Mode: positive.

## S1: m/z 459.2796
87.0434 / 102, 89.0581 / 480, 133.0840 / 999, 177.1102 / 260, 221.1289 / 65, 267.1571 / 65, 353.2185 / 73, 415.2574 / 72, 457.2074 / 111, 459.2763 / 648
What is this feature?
The ion is C20H43O11+. RT = 2.5 min

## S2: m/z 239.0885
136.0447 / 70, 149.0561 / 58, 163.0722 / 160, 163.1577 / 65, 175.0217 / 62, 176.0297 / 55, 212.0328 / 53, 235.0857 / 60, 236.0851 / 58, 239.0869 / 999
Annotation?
Ion formula probably C10H16NaO5+. Another ion of the same compound would help confirm this. RT = 2.6 min

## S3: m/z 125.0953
81.0678 / 89, 83.0479 / 53 <C5H7O+>, 97.1014 / 178 <C7H13+>, 125.0945 / 999 <C8H13O+ (precursor)>
What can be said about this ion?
C8H13O+; most likely C8H12O as [M+H]+. No structure assigned. RT = 2.6 min.
Candidates for C8H12O [M+H]+, with the chance of each: 2,6-Octadienal, CC=CCCC=CC=O 0.26 | 2E,7-Octadienal, C=CCCCC=CC=O 0.03 | other 0.71

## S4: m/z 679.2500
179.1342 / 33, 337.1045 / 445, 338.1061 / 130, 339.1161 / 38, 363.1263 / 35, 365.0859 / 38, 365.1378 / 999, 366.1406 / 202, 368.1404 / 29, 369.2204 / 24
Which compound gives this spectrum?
Candidate ion formulas, none certain: C35H39N2O12+ 0.11. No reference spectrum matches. RT = 2.6 min

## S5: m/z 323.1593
124.0780 / 155, 135.0762 / 66 <C4H11N2O3+>, 164.0720 / 546, 166.0444 / 51, 182.0806 / 999 <C9H12NO3+>, 183.0793 / 105 <C13H11O+>, 202.1113 / 75, 221.1480 / 54, 306.1308 / 70 <C16H20NO5+>, 321.1316 / 224
Annotation?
Ion formula probably C16H23N2O5+. RT = 2.6 min

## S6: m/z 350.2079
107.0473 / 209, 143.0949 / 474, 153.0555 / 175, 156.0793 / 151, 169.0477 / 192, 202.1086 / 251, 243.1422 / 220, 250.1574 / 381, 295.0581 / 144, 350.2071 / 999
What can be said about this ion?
Small ions: 156.0793 C11H10N+. No confident formula. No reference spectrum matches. RT = 2.6 min

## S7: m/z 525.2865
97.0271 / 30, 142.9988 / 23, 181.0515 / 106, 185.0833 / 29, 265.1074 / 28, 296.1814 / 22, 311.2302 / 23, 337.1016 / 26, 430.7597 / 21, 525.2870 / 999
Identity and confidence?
Ion formula probably C22H46NaO12+. Another ion of the same compound would help confirm this. RT = 2.6 min

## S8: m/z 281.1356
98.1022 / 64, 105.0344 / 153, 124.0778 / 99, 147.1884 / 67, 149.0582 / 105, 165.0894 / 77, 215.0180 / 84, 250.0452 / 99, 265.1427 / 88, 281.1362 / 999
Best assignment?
No confident formula. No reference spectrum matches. RT = 2.6 min

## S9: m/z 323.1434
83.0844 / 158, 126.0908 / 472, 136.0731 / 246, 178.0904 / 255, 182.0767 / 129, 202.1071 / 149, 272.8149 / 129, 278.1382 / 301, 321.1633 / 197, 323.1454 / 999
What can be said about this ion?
Small ions: 126.0908 C7H12NO+, 83.0844 C6H11+. No confident formula. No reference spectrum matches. RT = 2.7 min

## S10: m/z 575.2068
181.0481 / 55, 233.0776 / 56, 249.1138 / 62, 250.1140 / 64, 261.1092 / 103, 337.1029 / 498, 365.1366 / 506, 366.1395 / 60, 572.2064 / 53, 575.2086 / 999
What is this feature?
Ion formula probably C27H36NaO12+. This scan alone may not settle the call. RT = 2.7 min

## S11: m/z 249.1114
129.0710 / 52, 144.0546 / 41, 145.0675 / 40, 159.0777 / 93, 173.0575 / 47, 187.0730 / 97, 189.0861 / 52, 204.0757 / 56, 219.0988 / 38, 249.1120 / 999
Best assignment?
Mass differences fit CH2O to 219.0988. Small ions: 144.0546 C8H6N3+. No confident formula. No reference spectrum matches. RT = 2.7 min

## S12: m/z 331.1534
149.0583 / 999 <C9H9O2+>, 150.0647 / 39, 151.0740 / 126 <C9H11O2+>, 161.0572 / 51, 189.0882 / 45, 255.0968 / 44, 285.1065 / 37, 287.1297 / 152, 313.1453 / 48, 331.1536 / 50 <C19H23O5+ (precursor)>
Best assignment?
C19H23O5+; most likely C19H22O5 as [M+H]+. No structure assigned. This scan alone may not settle the call. RT = 2.7 min

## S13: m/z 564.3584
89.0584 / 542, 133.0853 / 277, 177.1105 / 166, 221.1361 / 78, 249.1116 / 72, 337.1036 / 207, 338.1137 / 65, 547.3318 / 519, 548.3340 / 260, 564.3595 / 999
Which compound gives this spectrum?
Small ions: 133.0853 C6H13O3+, 89.0584 C4H9O2+. No confident formula. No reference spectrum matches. RT = 2.7 min

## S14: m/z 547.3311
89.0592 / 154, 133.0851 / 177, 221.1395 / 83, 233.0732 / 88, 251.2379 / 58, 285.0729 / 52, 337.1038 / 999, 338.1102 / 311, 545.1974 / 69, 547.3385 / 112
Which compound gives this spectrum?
The ion is C24H51O13+. This scan alone may not settle the call. Some main peaks are unassigned, so the spectrum may be mixed. RT = 2.7 min

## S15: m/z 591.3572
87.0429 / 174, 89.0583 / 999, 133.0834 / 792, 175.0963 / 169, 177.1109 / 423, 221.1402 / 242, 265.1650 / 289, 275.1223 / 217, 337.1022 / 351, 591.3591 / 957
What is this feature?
Small ions: 89.0583 C4H9O2+, 87.0429 C4H7O2+. No confident formula. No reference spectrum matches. RT = 2.8 min

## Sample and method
Organism or sample type: Homo sapiens
Acquired on: maXis
Run details: material: feces
Title: Danone fermentation study
Tags: fecal, fermentation, fermented foods
